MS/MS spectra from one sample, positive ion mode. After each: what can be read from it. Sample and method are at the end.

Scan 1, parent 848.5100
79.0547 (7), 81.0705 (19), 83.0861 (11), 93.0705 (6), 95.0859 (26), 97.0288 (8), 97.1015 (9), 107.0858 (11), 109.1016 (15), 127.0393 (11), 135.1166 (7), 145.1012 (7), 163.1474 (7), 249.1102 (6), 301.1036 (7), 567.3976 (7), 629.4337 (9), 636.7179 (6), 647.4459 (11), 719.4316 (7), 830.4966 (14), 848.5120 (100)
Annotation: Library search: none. Formula: undetermined. By mass alone: 145.1012 C11H13+, 135.1166 C10H15+, 127.0393 C6H7O3+, 109.1016 C8H13+, 107.0858 C8H11+, 97.1015 C7H13+, 97.0288 C5H5O2+, 95.0859 C7H11+, 93.0705 C7H9+, 83.0861 C6H11+, 81.0705 C6H9+, 79.0547 C6H7+. RT = 722 s

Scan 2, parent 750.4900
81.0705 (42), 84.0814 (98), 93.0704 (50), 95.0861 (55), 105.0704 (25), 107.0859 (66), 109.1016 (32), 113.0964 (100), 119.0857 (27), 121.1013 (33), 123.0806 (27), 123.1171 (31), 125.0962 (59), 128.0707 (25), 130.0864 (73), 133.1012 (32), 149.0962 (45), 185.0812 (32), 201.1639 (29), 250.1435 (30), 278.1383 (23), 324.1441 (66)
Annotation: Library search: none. Ranked ion formulas (unconfirmed): C38H73NO11P+ (100% of fragment height); C40H68N3O10+ (100% of fragment height). By mass alone: 149.0962 C10H13O+, 133.1012 C10H13+, 130.0864 C6H12NO2+, 128.0707 C6H10NO2+, 125.0962 C8H13O+, 123.1171 C9H15+, 123.0806 C8H11O+, 121.1013 C9H13+, 119.0857 C9H11+, 113.0964 C7H13O+, 109.1016 C8H13+, 107.0859 C8H11+, 105.0704 C8H9+, 95.0861 C7H11+, 93.0704 C7H9+, 84.0814 C5H10N+, 81.0705 C6H9+. RT = 723 s

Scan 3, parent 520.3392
81.0704 (2), 86.0970 (20, C5H12N+), 87.1003 (4), 93.0705 (1), 95.0859 (2), 98.9846 (1), 104.1074 (2), 105.0703 (1), 109.1015 (1), 125.0000 (14, C2H6O4P+), 126.0034 (1), 184.0734 (100, C5H15NO4P+), 185.0769 (25), 503.3247 (1)
Annotation: Likely the lipid LPC 18:2 (C26H50NO7P, [M+H]+). RT = 724 s

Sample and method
Instrument: Q Exactive
Run type: medium control
Medium: YMS
Extract: methanol
Dataset: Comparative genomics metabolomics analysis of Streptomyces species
